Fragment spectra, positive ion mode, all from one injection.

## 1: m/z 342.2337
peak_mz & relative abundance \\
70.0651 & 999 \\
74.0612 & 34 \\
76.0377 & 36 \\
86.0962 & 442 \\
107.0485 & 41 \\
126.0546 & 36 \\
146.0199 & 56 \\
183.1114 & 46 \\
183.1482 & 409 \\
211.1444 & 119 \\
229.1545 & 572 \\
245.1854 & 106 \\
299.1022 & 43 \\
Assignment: Low-mass fragments fit 86.0962 C5H12N+, 70.0651 C4H8N+. It comes off at 181 s.

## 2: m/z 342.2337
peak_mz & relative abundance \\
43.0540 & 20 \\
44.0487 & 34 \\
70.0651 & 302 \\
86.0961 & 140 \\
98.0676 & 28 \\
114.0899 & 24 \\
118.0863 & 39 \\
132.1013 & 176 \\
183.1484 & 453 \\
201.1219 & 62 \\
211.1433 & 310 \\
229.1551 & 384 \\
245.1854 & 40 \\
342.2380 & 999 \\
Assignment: Low-mass fragments fit 118.0863 C5H12NO2+, 86.0961 C5H12N+, 70.0651 C4H8N+, 44.0487 C2H6N+. It comes off at 181 s.

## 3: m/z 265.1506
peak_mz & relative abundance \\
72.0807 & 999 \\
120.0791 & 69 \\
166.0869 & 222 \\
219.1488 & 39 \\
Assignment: Low-mass fragments fit 72.0807 C4H10N+. It comes off at 182 s.

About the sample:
Organism: Penicillium atrosanguineum
Instrument: 6545 Q-TOF LC/MS
Preparation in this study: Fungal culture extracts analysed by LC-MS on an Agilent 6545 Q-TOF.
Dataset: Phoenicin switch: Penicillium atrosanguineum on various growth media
